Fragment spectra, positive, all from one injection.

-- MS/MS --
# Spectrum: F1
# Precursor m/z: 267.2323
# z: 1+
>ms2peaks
mz[81.0705]=247 (C6H9+)
mz[83.0861]=241 (C6H11+)
mz[85.0289]=343 (C4H5O2+)
mz[87.0446]=481 (C4H7O2+)
mz[95.0860]=328 (C7H11+)
mz[97.1016]=247 (C7H13+)
mz[98.9847]=257
mz[99.0456]=92
mz[101.0601]=604 (C5H9O2+)
mz[109.1014]=227 (C8H13+)
mz[111.1172]=108 (C8H15+)
mz[123.1170]=128 (C9H15+)
mz[127.0772]=96
mz[172.0968]=711
mz[186.1124]=1000
mz[187.1162]=117
mz[249.2219]=99 (C17H29O+ (loss of H2O))
mz[267.2319]=535 (C17H31O2+ (precursor))
ID: Ion formula C17H31O2+; adduct and structure open. Estimated probability 0.93. Retention 339 s.

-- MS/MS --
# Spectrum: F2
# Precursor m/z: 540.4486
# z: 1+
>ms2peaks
mz[83.0866]=30
mz[85.0776]=100
mz[85.1026]=179
mz[87.0453]=37
mz[87.0930]=32
mz[89.0602]=1000
mz[90.0641]=43
mz[95.0866]=31
mz[97.1027]=95
mz[107.0715]=46 (C4H11O3+)
mz[117.0923]=42 (C6H13O2+)
mz[133.0860]=608
mz[177.1147]=205
mz[256.2659]=48
mz[285.2812]=44
mz[311.2979]=43
mz[327.2063]=125
mz[523.4183]=147
ID: Best ion formula, uncertain: C28H62NO8+. A better scan would help confirm this. Estimated probability 0.87. Retention 347 s.

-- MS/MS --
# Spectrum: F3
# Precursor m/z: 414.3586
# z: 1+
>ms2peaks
mz[81.0705]=499 (C6H9+)
mz[83.0861]=637 (C6H11+)
mz[85.0661]=152
mz[89.0611]=151
mz[95.0859]=669 (C7H11+)
mz[97.1016]=340 (C7H13+)
mz[107.0870]=139
mz[109.1015]=536 (C8H13+)
mz[111.1184]=207
mz[121.1013]=236 (C9H13+)
mz[123.1172]=289 (C9H15+)
mz[133.0874]=150
mz[135.1171]=232 (C10H15+)
mz[137.1344]=212
mz[333.3208]=211
mz[351.3262]=1000 (C23H43O2+ (loss of CH5NO2))
mz[352.3282]=372
mz[353.3106]=134
ID: C24H48NO4+; most likely C24H44O4 as [M+NH4]+. No structure assigned. Estimated probability 0.87. Retention 350 s.

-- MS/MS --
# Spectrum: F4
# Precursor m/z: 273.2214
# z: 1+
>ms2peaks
mz[81.0713]=19
mz[83.0868]=18
mz[87.0449]=15
mz[90.9777]=10
mz[93.0710]=11 (C7H9+)
mz[95.0869]=28
mz[107.0865]=10 (C8H11+)
mz[109.1026]=25
mz[113.0614]=18
mz[119.0863]=15 (C9H11+)
mz[121.0663]=20
mz[123.1183]=10
mz[150.1037]=11
mz[177.1666]=23
mz[203.1432]=157 (C14H19O+ (loss of C5H10))
mz[204.1492]=26
mz[217.1594]=37 (C15H21O+ (loss of C4H8))
mz[273.2210]=1000 (C19H29O+ (precursor))
ID: C19H29O+; most likely C19H28O as [M+H]+. No structure assigned. A better scan would help confirm this. Estimated probability 0.84. Retention 340 s.

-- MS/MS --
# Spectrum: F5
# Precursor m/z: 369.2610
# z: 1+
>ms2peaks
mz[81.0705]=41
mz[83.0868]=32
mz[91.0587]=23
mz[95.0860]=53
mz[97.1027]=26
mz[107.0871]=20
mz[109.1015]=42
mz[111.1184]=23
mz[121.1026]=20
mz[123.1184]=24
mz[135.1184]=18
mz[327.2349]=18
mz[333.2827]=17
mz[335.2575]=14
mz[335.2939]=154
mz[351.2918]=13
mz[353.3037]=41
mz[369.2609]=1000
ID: Best ion formula, uncertain: C19H38NaO5+. This ion alone may not settle the call. Retention 344 s.

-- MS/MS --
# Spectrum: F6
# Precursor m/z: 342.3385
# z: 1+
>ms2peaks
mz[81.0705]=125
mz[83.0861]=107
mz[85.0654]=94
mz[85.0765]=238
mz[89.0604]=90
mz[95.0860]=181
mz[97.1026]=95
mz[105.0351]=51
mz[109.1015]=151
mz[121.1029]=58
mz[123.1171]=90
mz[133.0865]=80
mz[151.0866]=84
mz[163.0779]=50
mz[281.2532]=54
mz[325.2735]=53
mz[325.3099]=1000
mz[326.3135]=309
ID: Low-mass fragments fit 133.0865 C6H13O3+, 123.1171 C9H15+, 109.1015 C8H13+, 95.0860 C7H11+, 89.0604 C4H9O2+, 85.0765 C4H9N2+, 85.0654 C5H9O+, 83.0861 C6H11+, 81.0705 C6H9+. No confident formula. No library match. Retention 352 s.

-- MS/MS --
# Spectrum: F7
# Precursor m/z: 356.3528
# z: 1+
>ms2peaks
mz[81.0705]=271 (C6H9+)
mz[83.0861]=370 (C6H11+)
mz[85.1026]=113
mz[95.0860]=358 (C7H11+)
mz[97.1016]=389 (C7H13+)
mz[107.0871]=129
mz[109.1015]=215 (C8H13+)
mz[111.1172]=205 (C8H15+)
mz[114.0918]=135 (C6H12NO+)
mz[121.1015]=196 (C9H13+)
mz[123.1170]=142 (C9H15+)
mz[135.1169]=198 (C10H15+)
mz[149.1326]=162 (C11H17+)
mz[303.3044]=262
mz[321.2828]=184
mz[321.3209]=375
mz[338.3415]=1000
mz[339.3456]=307
ID: C22H46NO2+; most likely C22H45NO2 as [M+H]+. No structure assigned. Class: Fatty Acyls. Estimated probability 0.88. Retention 342 s.

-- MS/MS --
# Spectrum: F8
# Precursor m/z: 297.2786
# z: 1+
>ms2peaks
mz[81.0704]=299 (C6H9+)
mz[83.0861]=273 (C6H11+)
mz[85.0654]=146 (C5H9O+)
mz[95.0860]=424 (C7H11+)
mz[97.1016]=219 (C7H13+)
mz[107.0859]=89 (C8H11+)
mz[109.1014]=319 (C8H13+)
mz[111.1171]=84 (C8H15+)
mz[121.1014]=102 (C9H13+)
mz[123.1170]=202 (C9H15+)
mz[135.1168]=98 (C10H15+)
mz[137.1326]=96 (C10H17+)
mz[163.1502]=84
mz[186.2216]=275
mz[256.2632]=642
mz[257.2666]=162
mz[261.2617]=89
mz[297.2783]=1000 (C19H37O2+ (precursor))
ID: C19H37O2+; most likely C19H36O2 as [M+H]+. No structure assigned. Estimated probability 0.83. Retention 342 s.

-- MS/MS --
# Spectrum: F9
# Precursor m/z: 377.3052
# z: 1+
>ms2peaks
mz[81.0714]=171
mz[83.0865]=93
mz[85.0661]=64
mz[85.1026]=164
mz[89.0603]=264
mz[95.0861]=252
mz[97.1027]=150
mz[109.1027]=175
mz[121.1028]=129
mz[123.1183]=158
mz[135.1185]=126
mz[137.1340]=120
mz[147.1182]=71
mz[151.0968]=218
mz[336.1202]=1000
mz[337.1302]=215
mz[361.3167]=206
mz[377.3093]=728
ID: Low-mass fragments fit 151.0968 C6H15O4+, 95.0861 C7H11+, 89.0603 C4H9O2+. No confident formula. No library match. Retention 350 s.

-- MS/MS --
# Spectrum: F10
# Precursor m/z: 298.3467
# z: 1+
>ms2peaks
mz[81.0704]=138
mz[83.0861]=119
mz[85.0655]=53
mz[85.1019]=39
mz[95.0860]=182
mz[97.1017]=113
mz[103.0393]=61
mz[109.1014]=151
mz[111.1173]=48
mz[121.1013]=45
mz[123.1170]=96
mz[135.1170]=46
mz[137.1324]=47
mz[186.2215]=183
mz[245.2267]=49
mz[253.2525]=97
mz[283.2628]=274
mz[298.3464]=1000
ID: Best ion formula, uncertain: C20H44N+. The call may need more than this one scan. Retention 340 s.

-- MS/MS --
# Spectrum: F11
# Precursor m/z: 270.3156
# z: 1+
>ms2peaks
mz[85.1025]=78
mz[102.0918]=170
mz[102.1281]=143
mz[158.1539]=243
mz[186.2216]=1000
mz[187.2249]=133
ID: Ranked ion formulas (unconfirmed): C18H40N+ 0.75. Assuming C18H40N+: assigned ions: 186.2216 C12H28N+, 102.1281 C6H16N+. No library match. Retention 345 s.

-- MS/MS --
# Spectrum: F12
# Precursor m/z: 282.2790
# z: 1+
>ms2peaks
mz[81.0705]=534 (C6H9+)
mz[83.0861]=816 (C6H11+)
mz[85.1018]=211 (C6H13+)
mz[93.0713]=219
mz[95.0860]=673 (C7H11+)
mz[97.0653]=223 (C6H9O+)
mz[97.1016]=850 (C7H13+)
mz[107.0871]=257
mz[109.1014]=490 (C8H13+)
mz[111.0820]=251
mz[111.1171]=412 (C8H15+)
mz[121.1013]=388 (C9H13+)
mz[123.1170]=262 (C9H15+)
mz[135.1169]=484 (C10H15+)
mz[149.1324]=412 (C11H17+)
mz[247.2421]=578 (C18H31+ (loss of H2O + NH3))
mz[265.2567]=409
mz[282.2789]=1000 (C18H36NO+ (precursor))
ID: A weak lead: FA 18:1 amide, C18H35NO, [M+H]+. Estimated probability 0.52. Retention 344 s.

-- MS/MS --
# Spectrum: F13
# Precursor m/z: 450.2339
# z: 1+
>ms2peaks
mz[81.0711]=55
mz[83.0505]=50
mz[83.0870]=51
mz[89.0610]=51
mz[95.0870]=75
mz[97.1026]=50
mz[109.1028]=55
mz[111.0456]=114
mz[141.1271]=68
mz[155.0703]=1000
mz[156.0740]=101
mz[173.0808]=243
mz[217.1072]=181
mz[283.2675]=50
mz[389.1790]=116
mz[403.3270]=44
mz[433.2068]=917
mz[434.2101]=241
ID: Ranked ion formulas (unconfirmed): C20H36NO10+ 0.86. Top candidate: [M+NH4]+ of C20H32O10. Assuming C20H36NO10+: main product ions: 433.2068 C20H33O10+, 217.1072 C10H17O5+, 173.0808 C8H13O4+, 155.0703 C8H11O3+, 141.1271 C9H17O+. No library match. Retention 350 s.

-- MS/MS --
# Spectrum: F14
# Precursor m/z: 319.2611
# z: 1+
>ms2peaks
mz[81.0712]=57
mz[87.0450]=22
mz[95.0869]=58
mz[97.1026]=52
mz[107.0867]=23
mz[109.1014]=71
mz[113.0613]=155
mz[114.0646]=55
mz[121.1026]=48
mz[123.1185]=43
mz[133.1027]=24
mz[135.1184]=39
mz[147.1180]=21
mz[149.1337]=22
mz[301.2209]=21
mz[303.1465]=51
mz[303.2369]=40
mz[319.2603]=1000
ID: C19H36NaO2+; most likely C19H36O2 as [M+Na]+. No structure assigned. Retention 342 s.

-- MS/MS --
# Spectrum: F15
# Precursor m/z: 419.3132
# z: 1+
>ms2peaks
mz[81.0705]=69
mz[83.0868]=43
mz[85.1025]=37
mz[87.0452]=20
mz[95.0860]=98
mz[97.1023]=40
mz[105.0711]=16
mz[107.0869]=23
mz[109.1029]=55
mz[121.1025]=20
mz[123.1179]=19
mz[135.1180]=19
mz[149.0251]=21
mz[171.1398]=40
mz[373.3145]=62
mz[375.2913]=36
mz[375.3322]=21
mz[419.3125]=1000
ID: Best ion formula, uncertain: C24H44NaO4+. Retention 350 s.

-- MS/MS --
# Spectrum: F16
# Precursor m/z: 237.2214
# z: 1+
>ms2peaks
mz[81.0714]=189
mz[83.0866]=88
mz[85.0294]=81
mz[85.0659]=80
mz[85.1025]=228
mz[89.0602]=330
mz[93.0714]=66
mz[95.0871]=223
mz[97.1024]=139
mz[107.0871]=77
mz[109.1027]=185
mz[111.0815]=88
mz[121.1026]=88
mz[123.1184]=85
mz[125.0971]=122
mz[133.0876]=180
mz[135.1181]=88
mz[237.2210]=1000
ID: Ion formula C16H29O+; adduct and structure open. A better scan would help confirm this. Retention 345 s.

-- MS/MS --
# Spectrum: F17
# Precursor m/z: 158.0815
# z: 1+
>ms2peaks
mz[85.0775]=22
mz[86.0606]=370 (C4H8NO+ (loss of C3H4O2))
mz[87.0447]=53 (C4H7O2+ (loss of C3H5NO))
mz[87.0558]=168
mz[99.0930]=23
mz[100.0762]=39 (C5H10NO+ (loss of C2H2O2))
mz[102.0919]=42 (C5H12NO+ (loss of C2O2))
mz[112.0761]=70 (C6H10NO+ (loss of CH2O2))
mz[114.0918]=69 (C6H12NO+ (loss of CO2))
mz[118.0416]=29
mz[119.0491]=21
mz[120.0561]=64
mz[132.0574]=26
mz[133.0634]=58
mz[136.0521]=21
mz[138.0679]=44
mz[140.1200]=22
mz[158.0813]=1000 (C7H12NO3+ (precursor))
ID: Best ion formula, uncertain: C7H12NO3+. Estimated probability 0.51. Retention 349 s.

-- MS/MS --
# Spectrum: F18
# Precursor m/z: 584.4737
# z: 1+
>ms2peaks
mz[83.0868]=32
mz[85.0774]=30
mz[85.1017]=209 (C6H13+)
mz[87.0452]=36
mz[89.0602]=1000 (C4H9O2+)
mz[90.0642]=38
mz[97.1024]=61 (C7H13+)
mz[117.0926]=27
mz[133.0861]=580 (C6H13O3+)
mz[134.0907]=30
mz[177.1122]=180 (C8H17O4+)
mz[270.3197]=64
mz[283.1788]=22
mz[285.2823]=29
mz[329.3075]=59
mz[371.2328]=73
mz[567.4540]=31
ID: Tentatively CCCCCCCCCCCCCCOCCOCCOCCOCCOCCOCCOCCOCCO or a related isomer (C30H62O9, [M+NH4]+). Class: Organooxygen compounds. A better scan would help confirm this. Estimated probability 0.53. Retention 346 s.
Ranked candidates for C30H62O9 [M+NH4]+: CCCCCCCCCCCCCCOCCOCCOCCOCCOCCOCCOCCOCCO: 0.53; other: 0.47

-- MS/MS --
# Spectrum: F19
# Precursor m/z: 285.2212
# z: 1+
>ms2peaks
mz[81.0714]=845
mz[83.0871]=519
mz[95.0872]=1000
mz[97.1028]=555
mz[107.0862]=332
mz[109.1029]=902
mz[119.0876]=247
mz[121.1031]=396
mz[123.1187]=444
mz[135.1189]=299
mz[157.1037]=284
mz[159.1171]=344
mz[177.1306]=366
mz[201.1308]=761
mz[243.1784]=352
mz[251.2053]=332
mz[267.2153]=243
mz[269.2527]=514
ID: Low-mass fragments fit 159.1171 C12H15+, 107.0862 C8H11+. No confident formula. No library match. Retention 340 s.

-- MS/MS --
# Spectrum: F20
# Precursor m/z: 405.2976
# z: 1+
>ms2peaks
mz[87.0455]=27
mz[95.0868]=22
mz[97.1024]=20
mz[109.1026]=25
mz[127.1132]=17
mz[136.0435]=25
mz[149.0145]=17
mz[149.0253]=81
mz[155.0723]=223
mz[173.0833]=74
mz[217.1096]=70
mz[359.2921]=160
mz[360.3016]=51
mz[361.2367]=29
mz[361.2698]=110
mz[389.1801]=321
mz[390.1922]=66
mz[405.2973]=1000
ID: Ion formula C23H42NaO4+; adduct and structure open. This ion alone may not settle the call. Retention 344 s.

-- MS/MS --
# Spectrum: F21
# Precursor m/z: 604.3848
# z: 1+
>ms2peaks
mz[87.0446]=375 (C4H7O2+)
mz[121.0650]=167 (C8H9O+)
mz[163.0756]=132 (C10H11O2+)
mz[177.1058]=32
mz[177.1274]=1000 (C12H17O+ (piece *Cc1cc(C)c(O)c(C(C)(C)C)c1))
mz[178.1308]=142
mz[207.1015]=543 (C12H15O3+)
mz[208.1084]=83
mz[219.1377]=74 (C14H19O2+ (piece *C(=O)CCc1cc(C)c(O)c(C(C)(C)C)c1))
mz[263.1640]=578 (C16H23O3+ (piece *CCOC(=O)CCc1cc(C)c(O)c(C(C)(C)C)c1))
mz[264.1676]=123
ID: [M+NH4]+ of C34H50O8, probably Cc1cc(CCC(=O)OCCOCCOCCOC(=O)CCc2cc(C)c(O)c(C(C)(C)C)c2)cc(C(C)(C)C)c1O. Class: Benzene and substituted derivatives. Estimated probability 0.85. Retention 349 s.
Ranked candidates for C34H50O8 [M+NH4]+: Cc1cc(CCC(=O)OCCOCCOCCOC(=O)CCc2cc(C)c(O)c(C(C)(C)C)c2)cc(C(C)(C)C)c1O: 0.85; other: 0.15

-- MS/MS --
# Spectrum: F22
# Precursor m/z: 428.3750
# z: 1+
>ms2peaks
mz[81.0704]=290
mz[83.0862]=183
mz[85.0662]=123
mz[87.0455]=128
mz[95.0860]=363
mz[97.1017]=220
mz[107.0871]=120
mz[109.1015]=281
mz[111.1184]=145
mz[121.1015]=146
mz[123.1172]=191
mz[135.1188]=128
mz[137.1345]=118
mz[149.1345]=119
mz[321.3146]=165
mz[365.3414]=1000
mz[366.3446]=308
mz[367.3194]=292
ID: Low-mass fragments fit 123.1172 C9H15+, 121.1015 C9H13+, 109.1015 C8H13+, 97.1017 C7H13+, 95.0860 C7H11+, 83.0862 C6H11+, 81.0704 C6H9+. No confident formula. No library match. Retention 351 s.

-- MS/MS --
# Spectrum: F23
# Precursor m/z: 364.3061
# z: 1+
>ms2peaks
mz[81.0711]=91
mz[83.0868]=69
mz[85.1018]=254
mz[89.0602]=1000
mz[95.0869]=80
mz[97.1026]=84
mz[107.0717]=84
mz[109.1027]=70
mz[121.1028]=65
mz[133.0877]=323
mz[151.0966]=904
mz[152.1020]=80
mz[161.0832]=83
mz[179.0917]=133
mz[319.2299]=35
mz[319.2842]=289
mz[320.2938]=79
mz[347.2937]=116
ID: Low-mass fragments fit 89.0602 C4H9O2+, 85.1018 C6H13+. No confident formula. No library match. Retention 344 s.

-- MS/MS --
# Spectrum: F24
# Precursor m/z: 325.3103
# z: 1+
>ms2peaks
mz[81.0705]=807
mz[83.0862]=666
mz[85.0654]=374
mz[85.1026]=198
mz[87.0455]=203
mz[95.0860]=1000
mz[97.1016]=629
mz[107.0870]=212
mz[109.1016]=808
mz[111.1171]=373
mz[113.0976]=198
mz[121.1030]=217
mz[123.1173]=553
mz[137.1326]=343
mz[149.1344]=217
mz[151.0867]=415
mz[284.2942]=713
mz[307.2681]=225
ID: Ranked ion formulas (unconfirmed): C21H41O2+ 0.84. Top candidate: [M+H]+ of C21H40O2. Assuming C21H41O2+: fragment formulas: 137.1326 C10H17+, 123.1173 C9H15+, 111.1171 C8H15+, 109.1016 C8H13+, 97.1016 C7H13+, 95.0860 C7H11+, 85.0654 C5H9O+, 83.0862 C6H11+, 81.0705 C6H9+. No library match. Retention 349 s.

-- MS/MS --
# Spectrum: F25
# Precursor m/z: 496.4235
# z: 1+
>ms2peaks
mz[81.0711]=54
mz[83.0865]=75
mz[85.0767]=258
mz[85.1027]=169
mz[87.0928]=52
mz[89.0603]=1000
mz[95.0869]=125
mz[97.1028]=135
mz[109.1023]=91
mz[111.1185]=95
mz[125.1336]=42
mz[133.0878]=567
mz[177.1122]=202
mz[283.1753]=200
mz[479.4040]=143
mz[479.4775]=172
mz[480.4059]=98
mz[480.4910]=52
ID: Low-mass fragments fit 89.0603 C4H9O2+, 85.0767 C4H9N2+. No confident formula. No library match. Retention 348 s.

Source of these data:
MS platform: Q-Exactive
Method: Q-Exactive LC-MS/MS
Run type: pooled QC
Data set: 3D-Maize I
